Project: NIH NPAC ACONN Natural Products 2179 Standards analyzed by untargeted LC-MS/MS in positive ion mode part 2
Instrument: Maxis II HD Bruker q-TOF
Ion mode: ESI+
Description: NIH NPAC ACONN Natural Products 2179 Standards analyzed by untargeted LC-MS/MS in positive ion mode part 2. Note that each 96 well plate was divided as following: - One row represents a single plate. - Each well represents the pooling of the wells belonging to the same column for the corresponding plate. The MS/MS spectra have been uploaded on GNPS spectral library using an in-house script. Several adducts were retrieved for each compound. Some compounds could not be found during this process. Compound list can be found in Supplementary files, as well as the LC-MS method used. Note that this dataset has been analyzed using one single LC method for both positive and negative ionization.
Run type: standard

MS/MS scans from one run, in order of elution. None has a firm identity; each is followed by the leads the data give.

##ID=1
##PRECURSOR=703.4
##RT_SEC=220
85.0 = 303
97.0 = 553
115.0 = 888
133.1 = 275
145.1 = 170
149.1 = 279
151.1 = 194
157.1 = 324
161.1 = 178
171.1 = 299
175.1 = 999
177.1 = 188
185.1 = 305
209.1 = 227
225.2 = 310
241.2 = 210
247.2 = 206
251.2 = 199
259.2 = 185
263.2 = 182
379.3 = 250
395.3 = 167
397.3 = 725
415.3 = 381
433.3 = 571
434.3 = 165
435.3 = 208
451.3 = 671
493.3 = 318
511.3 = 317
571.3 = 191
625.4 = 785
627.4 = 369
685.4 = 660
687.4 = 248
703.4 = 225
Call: Tentative composition C39H59O11+.
Chance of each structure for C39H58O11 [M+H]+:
  9% CC(=O)OC1COC(OC2CCC34CC35CCC3(C)C6C(C)CC7OC6(OC7C(C)(C)O)C(O)C3(C)C5=CCC4C2(C)C)C(OC(C)=O)C1O
  3% CC(=O)OC1C(OC2CCC34CC35CC(OC(C)=O)C3(C)C6C(C)CC7(OCC8(C)OC87)OC6CC3(C)C5CCC4C2(C)C)OCC(O)C1O
  88% none of these

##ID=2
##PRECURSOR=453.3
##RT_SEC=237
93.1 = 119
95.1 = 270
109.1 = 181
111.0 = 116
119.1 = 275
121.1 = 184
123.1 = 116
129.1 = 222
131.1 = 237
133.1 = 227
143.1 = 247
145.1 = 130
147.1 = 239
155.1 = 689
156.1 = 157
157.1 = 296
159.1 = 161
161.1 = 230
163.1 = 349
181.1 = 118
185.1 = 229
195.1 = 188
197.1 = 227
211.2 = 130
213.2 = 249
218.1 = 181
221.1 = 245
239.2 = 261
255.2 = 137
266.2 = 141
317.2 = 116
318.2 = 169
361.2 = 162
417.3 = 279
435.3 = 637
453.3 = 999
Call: Tentative composition C30H45O3+.

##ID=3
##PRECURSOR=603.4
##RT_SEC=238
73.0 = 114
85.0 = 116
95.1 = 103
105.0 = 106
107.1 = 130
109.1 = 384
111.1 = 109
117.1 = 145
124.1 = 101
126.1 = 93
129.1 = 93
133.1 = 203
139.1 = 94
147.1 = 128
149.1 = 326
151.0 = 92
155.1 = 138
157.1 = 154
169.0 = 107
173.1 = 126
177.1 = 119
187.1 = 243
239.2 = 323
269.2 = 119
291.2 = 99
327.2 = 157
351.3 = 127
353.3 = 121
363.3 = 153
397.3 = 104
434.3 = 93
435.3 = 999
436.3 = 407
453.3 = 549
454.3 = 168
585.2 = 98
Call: Tentative composition C35H55O8+.
Chance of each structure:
  8% UNII-HKA5772VF6, C=C(C)C1OC23OC1CC(C)C2C1(C)CCC24CC25CCC(OC2OCC(O)C(O)C2O)C(C)(C)C5CCC4C1(C)C3O as [M+H]+
  4% Cimigenol 3-O-xylopyranoside, CC1CC2OC3(OC2C(C)(C)O)C1C1(C)CCC24CC25CCC(OC2OCC(O)C(O)C2O)C(C)(C)C5CCC4C1(C)C3O as [M+H-H2O]+
  88% none of these

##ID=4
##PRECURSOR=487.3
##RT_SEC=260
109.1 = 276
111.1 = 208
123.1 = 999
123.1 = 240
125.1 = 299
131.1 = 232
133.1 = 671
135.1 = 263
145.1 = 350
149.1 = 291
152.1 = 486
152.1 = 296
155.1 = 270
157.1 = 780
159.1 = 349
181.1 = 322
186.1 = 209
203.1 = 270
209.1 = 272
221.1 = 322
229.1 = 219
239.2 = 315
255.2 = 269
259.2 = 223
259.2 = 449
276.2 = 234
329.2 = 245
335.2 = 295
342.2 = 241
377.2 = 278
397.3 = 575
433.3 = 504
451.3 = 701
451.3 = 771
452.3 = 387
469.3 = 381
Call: Tentative composition C30H47O5+.
